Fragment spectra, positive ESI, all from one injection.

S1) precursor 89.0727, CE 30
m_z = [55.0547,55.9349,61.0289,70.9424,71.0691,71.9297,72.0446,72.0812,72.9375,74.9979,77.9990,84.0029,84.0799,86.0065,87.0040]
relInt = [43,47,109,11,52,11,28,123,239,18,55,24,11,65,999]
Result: Unknown. The spectrum may be mixed. RT 2.1 min.

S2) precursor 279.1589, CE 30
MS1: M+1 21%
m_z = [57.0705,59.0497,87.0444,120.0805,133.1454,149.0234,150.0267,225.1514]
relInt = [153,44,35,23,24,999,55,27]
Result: C16H23O4+; most likely C16H22O4 as [M+H]+. No structure assigned. Likely class: Benzene and substituted derivatives. Estimated probability 0.98. RT 1.9 min.
Annotated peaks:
  149.0234 C8H5O3+
  59.0497 C3H7O+
  57.0705 C4H9+
Ranked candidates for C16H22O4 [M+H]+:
  Dibutyl phthalate, CCCCOC(=O)c1ccccc1C(=O)OCCCC: 0.30
  Diisobutyl phthalate, CC(C)COC(=O)c1ccccc1C(=O)OCC(C)C: 0.09
  other: 0.61

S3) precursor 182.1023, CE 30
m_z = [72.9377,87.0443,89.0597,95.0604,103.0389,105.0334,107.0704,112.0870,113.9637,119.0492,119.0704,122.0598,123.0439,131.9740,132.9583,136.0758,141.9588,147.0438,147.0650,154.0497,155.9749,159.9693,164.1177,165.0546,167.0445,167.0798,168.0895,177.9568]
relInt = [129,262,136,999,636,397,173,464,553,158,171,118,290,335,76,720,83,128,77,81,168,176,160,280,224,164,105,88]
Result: Composition C6H16NO5+; not identified further. This scan alone may not settle the call. Much of the strong signal is not assigned to this ion. The spectrum may be mixed. RT 1.8 min.

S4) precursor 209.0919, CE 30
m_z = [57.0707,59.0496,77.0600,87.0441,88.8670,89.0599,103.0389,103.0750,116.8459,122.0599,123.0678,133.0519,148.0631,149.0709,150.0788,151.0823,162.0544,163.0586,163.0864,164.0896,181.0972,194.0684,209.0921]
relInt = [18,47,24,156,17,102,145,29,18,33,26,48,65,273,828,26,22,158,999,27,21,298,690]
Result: Ion formula probably C10H13N2O3+. Estimated probability 0.85. The spectrum may be mixed. RT 1.9 min.
Annotated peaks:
  209.0921 C10H13N2O3+ precursor
  194.0684 C9H10N2O3+•
  163.0864 C9H11N2O+ loss of CH2O2
  150.0788 C8H10N2O+•
  149.0709 C8H9N2O+ loss of C2H4O2
  103.0389 C4H7O3+
  89.0599 C4H9O2+
  87.0441 C4H7O2+
  59.0496 C3H7O+

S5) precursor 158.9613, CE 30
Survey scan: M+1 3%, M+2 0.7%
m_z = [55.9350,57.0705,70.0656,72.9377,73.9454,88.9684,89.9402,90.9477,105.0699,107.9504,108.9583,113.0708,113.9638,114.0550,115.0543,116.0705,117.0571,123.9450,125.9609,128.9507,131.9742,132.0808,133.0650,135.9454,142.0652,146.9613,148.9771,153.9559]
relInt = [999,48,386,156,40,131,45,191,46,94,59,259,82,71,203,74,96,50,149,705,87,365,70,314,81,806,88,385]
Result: Likely inorganic or metal-containing ion. Estimated probability 0.80. RT 1.9 min.

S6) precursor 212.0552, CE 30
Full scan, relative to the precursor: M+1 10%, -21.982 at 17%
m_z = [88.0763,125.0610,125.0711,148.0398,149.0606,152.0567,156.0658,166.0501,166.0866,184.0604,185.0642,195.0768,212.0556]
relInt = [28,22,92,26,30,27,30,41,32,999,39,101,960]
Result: C9H10NO5+; most likely C9H9NO5 as [M+H]+. No structure assigned. Estimated probability 0.81. RT 1.9 min.
Annotated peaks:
  212.0556 C9H10NO5+ precursor
  184.0604 C8H10NO4+ loss of CO
  166.0501 C8H8NO3+ loss of CH2O2
Ranked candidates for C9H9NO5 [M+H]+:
  4-(2-hydroxyethyl)pyridine-2,6-dicarboxylic acid, O=C(O)c1cc(CCO)cc(C(=O)O)n1: 0.22
  O=C(O)c1ccc(CC(O)C(=O)O)cn1 (in silico): 0.11
  other: 0.67

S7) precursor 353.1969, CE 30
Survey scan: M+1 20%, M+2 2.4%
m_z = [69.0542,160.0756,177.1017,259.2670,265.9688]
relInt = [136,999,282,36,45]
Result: Ion formula probably C20H25N4O2+. Estimated probability 0.50. RT 2.1 min.
Annotated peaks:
  177.1017 C10H13N2O+
  160.0756 C10H10NO+

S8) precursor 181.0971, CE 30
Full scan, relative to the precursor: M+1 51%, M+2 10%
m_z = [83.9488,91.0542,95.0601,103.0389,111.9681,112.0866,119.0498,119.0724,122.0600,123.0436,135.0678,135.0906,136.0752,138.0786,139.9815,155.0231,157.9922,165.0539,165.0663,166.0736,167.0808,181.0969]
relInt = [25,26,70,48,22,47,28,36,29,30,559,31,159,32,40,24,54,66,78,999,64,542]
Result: Losses from the precursor: CH3NO to 136.0752. Low-mass fragments fit 95.0601 C5H7N2+. RT 1.9 min.

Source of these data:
Instrument: Thermo Scientific Q Exactive Plus
MassIVE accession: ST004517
